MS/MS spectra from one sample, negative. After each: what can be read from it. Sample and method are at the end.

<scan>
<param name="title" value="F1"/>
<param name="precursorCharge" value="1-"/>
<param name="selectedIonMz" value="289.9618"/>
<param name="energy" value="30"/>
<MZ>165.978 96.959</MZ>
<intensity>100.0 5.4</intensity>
<ion>"C7H4NS2-" "HO4S-"</ion>
</scan>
Likely formula C9H9NO4S3 ([M-H]-, ion C9H8NO4S3-). Likely class: Benzothiazoles. (p = 0.87). RT 0.5 min.
Possible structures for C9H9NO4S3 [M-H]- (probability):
O=S(=O)(O)OCCSc1nc2ccccc2s1 (in silico) 21%
something else 79%

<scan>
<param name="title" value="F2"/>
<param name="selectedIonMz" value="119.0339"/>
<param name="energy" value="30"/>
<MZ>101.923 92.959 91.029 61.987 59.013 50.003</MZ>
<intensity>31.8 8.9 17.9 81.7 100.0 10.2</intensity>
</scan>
The ion at 59.013 would be the monomer if this is a proton-bound dimer. Neutral losses: C2H4O2 to 59.013. RT 0.5 min.

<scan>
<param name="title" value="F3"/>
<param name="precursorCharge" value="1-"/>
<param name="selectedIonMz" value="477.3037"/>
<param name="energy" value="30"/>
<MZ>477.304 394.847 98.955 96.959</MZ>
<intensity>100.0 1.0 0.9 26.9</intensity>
<ion>"precursor" "" "" "HO4S-"</ion>
</scan>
Likely formula C28H46O4S ([M-H]-, ion C28H45O4S-). Likely class: Steroids and steroid derivatives. (p = 0.82). RT 0.4 min.
Possible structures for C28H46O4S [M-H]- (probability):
C=C(CCC(C)C1CCC2C3=CCC4CC(OS(=O)(=O)O)CCC4(C)C3CCC21C)C(C)C (in silico) 10%
C=CC(C)CCCC(C)C1CCC2C3CC=C4CC(OS(=O)(=O)O)CCC4(C)C3CCC12C 4%
something else 86%

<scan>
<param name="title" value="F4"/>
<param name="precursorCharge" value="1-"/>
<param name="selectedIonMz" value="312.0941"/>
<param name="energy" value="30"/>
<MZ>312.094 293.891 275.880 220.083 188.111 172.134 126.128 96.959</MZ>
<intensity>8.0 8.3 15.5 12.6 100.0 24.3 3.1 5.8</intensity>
<ion>"precursor" "" "" "C9H18NOS2-" "C9H18NOS-" "C9H18NO2-" "" "HO4S-"</ion>
</scan>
Tentative composition C11H22NO5S2-. This ion alone may not settle the call. (p = 0.79) The spectrum may be mixed. RT 0.4 min.

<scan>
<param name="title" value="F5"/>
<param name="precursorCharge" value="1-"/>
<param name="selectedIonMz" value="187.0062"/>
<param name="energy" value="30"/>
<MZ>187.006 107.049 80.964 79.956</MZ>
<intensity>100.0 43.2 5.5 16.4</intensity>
<ion>"precursor" "C7H7O- (*Oc1ccc(C)cc1)" "HO3S-" ""</ion>
</scan>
[M-H]- of C7H8O4S, probably p-Cresol sulfate, Cc1ccc(OS(=O)(=O)O)cc1. Likely class: Organic sulfuric acids and derivatives. (p = 0.74). RT 0.5 min.
Possible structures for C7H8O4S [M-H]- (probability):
p-Cresol sulfate, Cc1ccc(OS(=O)(=O)O)cc1 74%
o-cresol sulfate, Cc1ccccc1OS(=O)(=O)O 5%
something else 21%

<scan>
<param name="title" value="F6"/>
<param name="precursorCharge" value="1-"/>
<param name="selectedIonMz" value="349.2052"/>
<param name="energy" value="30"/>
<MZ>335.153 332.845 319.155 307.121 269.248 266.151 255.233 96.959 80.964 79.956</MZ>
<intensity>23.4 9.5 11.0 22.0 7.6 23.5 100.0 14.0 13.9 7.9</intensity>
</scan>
Tentative composition C17H33O5S-. This ion alone may not settle the call. RT 0.5 min.

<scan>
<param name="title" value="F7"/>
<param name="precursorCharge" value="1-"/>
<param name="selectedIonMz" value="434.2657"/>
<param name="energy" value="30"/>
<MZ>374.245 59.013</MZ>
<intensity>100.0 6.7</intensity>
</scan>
Tentative composition C23H36N3O5-. RT 0.5 min.

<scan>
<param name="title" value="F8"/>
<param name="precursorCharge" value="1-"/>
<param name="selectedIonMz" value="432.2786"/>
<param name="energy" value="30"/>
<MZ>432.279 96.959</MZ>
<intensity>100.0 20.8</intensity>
<ion>"precursor" "HO4S-"</ion>
</scan>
Tentative composition C22H42NO5S-. (p = 0.77). RT 0.5 min.

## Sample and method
Source: Mus musculus
MS platform: Thermo Q Exactive HF-X Orbitrap
Extract: acetonitrile/methanol/water 4/4/2
Method: HILIC negative mode
Material: Liver
Treatment: fasting 18 h
Genotype: hepatic Pptc7 knockout
Sample: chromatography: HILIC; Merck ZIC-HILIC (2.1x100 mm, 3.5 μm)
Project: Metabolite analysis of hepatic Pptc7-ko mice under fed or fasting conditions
